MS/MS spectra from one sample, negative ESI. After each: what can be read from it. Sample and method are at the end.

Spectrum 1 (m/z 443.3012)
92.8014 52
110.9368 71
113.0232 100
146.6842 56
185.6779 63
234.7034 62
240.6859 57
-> Best ion formula, uncertain: C24H43O7-. Much of the strong signal is not assigned to this ion. RT = 22.2 min Collision energy 25.

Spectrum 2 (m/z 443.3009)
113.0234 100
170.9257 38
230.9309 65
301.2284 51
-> Best ion formula, uncertain: C24H43O7-. A better scan would help confirm this. Much of the strong signal is not assigned to this ion. RT = 23.2 min Collision energy 25.

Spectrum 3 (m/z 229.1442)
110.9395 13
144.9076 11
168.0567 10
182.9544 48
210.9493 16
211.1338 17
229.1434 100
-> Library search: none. No formula scored well. Precursor loses H2O to 211.1338. The spectrum may be mixed. RT = 23.6 min Collision energy 25.

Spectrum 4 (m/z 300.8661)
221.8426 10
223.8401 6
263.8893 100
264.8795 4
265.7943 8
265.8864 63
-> Likely inorganic or metal-containing ion. Estimated probability 0.65. The spectrum may be mixed. RT = 19.9 min Collision energy 25.

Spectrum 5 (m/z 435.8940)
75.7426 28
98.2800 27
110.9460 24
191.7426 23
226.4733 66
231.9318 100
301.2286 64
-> Likely inorganic or metal-containing ion. A better scan would help confirm this. Estimated probability 0.78. RT = 21.4 min Collision energy 25.

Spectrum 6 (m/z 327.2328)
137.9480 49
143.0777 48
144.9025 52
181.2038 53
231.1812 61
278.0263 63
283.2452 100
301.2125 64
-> Best ion formula, uncertain: C22H31O2-. A better scan would help confirm this. Much of the strong signal is not assigned to this ion. RT = 23.6 min Collision energy 25.

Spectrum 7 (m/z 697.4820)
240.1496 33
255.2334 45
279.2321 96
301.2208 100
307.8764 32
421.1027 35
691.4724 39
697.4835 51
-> Best ion formula, uncertain: C39H70O8P-. RT = 21.5 min Collision energy 25.

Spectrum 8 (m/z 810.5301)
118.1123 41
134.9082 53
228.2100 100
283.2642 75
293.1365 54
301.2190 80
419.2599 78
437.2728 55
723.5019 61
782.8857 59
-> Composition C44H77NO10P-; not identified further. RT = 23.7 min Collision energy 25.

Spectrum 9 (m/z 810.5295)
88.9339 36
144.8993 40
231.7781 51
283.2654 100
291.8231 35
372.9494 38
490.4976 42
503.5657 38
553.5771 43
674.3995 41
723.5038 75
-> Best ion formula, uncertain: C44H77NO10P-. RT = 22.8 min Collision energy 25.

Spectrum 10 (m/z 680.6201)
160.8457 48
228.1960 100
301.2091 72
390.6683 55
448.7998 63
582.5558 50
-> Best ion formula, uncertain: C42H82NO5-. Much of the strong signal is not assigned to this ion. RT = 21.9 min Collision energy 25.

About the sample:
Organism: Mus musculus
Mass spectrometer: Thermo Q Exactive Plus Orbitrap
Genotype: wild type
Material: liver
Method: negative mode, reversed phase C18
Time: 3 h NAC
Treatment: 24 h fasting then N-acetylcysteine
Sample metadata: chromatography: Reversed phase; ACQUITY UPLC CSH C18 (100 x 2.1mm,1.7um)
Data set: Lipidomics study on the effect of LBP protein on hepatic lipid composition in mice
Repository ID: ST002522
